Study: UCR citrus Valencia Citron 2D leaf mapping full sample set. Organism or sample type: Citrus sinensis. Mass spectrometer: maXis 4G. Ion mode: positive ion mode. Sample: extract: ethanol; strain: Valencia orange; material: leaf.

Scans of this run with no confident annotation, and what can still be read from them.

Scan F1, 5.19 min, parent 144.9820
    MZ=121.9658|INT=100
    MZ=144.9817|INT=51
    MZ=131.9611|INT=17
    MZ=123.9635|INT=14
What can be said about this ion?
Reads as inorganic or metal-containing ion.

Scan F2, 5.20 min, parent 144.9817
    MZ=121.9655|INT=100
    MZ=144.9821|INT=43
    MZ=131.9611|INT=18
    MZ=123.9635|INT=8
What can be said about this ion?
Reads as inorganic or metal-containing ion.

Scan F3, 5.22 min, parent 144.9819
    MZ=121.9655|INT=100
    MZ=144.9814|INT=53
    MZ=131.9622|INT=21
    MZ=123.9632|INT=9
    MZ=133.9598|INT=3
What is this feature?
Reads as inorganic or metal-containing ion.

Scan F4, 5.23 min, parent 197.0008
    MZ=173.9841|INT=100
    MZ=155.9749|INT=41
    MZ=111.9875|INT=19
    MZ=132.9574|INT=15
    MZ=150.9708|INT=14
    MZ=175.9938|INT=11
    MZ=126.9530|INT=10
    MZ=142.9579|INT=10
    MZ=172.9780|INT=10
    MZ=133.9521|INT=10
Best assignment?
Reads as inorganic or metal-containing ion.

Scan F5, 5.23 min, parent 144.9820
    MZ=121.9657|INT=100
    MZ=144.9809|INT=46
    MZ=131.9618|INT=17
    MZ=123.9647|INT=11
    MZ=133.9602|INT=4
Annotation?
Reads as inorganic or metal-containing ion.

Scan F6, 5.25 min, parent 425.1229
    MZ=425.1201|INT=100 "C21H22NaO8+ precursor"
    MZ=395.0729|INT=45 "C19H16NaO8+ loss of C2H6"
    MZ=410.0921|INT=7
    MZ=410.1228|INT=7
    MZ=201.0462|INT=5
    MZ=150.0168|INT=4
    MZ=148.9545|INT=4
    MZ=218.8949|INT=4
    MZ=281.9302|INT=4
    MZ=380.2816|INT=4
What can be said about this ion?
Best ion formula, uncertain: C21H22NaO8+. A better scan would help confirm this.

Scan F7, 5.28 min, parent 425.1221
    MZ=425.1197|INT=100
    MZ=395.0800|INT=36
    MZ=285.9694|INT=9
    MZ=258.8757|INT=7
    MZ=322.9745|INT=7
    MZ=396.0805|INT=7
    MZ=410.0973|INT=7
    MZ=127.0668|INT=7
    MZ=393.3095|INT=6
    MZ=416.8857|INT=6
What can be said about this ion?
Best ion formula, uncertain: C21H22NaO8+.

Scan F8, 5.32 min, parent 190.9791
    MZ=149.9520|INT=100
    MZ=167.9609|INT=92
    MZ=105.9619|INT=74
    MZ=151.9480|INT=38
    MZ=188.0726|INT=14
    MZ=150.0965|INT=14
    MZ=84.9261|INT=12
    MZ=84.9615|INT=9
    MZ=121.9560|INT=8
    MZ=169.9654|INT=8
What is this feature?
Reads as inorganic or metal-containing ion.

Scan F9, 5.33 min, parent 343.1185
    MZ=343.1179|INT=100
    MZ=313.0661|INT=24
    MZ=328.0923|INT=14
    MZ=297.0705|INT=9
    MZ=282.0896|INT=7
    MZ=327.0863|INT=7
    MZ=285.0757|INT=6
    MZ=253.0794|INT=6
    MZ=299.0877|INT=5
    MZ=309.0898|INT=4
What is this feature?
C19H19O6+; most likely C19H18O6 as [M+H]+. No structure assigned.

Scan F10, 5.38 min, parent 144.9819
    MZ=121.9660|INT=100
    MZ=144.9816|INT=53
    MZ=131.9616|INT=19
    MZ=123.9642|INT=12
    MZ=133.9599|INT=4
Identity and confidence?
Reads as inorganic or metal-containing ion.

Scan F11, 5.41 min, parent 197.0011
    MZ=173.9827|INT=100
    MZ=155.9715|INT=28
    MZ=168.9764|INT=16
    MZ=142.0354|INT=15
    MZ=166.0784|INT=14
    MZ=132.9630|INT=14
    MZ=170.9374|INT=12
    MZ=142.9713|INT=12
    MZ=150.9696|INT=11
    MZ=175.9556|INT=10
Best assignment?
Reads as inorganic or metal-containing ion. A better scan would help confirm this.

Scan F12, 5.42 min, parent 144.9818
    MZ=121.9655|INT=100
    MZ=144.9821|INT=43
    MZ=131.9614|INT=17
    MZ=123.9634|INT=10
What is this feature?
Reads as inorganic or metal-containing ion.

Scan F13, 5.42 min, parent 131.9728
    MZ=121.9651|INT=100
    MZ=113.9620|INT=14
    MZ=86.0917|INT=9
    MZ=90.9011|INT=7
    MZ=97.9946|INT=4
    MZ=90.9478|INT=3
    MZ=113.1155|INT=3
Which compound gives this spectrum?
Reads as inorganic or metal-containing ion.

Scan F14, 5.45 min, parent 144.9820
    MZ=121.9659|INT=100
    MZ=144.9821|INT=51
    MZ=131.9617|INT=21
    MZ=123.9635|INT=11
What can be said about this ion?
Reads as inorganic or metal-containing ion.

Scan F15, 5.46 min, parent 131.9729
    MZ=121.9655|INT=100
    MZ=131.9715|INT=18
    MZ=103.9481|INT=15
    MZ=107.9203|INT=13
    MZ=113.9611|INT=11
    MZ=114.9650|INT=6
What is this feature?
Reads as inorganic or metal-containing ion. A better scan would help confirm this.

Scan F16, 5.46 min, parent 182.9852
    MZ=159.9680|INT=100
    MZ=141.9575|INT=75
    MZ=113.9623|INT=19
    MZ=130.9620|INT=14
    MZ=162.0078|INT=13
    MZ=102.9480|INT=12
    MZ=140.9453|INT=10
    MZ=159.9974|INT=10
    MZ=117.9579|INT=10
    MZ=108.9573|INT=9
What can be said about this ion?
Reads as inorganic or metal-containing ion.

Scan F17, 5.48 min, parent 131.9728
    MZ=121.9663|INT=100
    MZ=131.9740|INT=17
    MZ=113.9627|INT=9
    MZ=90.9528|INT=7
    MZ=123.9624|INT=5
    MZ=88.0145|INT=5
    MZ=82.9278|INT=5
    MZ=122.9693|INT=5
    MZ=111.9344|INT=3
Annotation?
Reads as inorganic or metal-containing ion.

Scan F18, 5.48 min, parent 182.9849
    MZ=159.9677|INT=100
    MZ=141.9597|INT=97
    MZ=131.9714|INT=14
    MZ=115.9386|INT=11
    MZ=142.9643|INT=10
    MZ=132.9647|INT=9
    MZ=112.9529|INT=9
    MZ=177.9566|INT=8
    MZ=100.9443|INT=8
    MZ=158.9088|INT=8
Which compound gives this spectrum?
Reads as inorganic or metal-containing ion.

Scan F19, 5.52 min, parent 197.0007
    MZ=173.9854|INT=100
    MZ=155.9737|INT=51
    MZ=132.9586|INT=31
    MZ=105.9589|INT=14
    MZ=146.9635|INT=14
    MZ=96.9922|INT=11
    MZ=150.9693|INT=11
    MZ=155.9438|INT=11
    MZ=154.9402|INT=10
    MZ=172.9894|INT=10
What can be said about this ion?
Reads as inorganic or metal-containing ion.

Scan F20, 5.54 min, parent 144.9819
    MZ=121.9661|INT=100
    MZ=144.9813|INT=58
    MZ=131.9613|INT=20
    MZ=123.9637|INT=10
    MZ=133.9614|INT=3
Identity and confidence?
Reads as inorganic or metal-containing ion.

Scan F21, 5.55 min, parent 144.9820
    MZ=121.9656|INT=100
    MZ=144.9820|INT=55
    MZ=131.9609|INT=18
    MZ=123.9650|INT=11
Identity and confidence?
Reads as inorganic or metal-containing ion.

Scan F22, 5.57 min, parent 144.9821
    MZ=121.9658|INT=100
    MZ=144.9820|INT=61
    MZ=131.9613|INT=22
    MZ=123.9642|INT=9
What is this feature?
Reads as inorganic or metal-containing ion.

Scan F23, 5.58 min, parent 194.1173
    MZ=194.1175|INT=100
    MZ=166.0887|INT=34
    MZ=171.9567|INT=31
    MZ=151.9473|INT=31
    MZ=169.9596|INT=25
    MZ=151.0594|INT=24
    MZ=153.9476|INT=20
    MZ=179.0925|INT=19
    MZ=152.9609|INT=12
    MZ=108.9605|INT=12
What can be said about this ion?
C11H16NO2+; most likely C11H15NO2 as [M+H]+. No structure assigned. Much of the strong signal is not assigned to this ion.

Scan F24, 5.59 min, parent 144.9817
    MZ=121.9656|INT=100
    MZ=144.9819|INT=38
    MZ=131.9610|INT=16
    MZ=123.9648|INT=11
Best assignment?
Reads as inorganic or metal-containing ion.

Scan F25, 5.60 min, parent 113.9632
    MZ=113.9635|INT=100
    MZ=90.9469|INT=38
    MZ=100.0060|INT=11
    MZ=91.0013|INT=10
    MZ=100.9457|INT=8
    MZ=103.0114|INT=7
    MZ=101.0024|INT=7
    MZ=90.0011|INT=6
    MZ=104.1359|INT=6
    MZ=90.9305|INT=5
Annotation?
Reads as inorganic or metal-containing ion. A better scan would help confirm this.

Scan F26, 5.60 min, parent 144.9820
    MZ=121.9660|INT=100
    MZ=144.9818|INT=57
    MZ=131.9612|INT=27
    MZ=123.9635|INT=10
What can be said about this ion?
Reads as inorganic or metal-containing ion.

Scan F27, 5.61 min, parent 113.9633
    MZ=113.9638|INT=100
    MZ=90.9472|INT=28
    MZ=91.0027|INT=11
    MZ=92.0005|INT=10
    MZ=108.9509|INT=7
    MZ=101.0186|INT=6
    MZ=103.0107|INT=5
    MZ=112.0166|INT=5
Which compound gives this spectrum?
Reads as inorganic or metal-containing ion. A better scan would help confirm this.

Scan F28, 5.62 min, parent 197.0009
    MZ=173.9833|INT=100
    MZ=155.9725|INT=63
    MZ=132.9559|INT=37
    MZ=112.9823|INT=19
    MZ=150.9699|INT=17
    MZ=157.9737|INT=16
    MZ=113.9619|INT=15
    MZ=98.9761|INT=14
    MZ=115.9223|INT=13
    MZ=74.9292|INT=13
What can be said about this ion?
Reads as inorganic or metal-containing ion.

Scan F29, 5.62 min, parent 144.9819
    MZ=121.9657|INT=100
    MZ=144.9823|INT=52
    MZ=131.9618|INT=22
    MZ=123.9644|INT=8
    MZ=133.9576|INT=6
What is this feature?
Reads as inorganic or metal-containing ion.

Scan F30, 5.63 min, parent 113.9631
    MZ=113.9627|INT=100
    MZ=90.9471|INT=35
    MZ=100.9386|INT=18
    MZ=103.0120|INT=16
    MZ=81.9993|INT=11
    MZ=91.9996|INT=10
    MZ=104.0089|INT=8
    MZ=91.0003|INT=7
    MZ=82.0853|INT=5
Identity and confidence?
Reads as inorganic or metal-containing ion. A better scan would help confirm this.
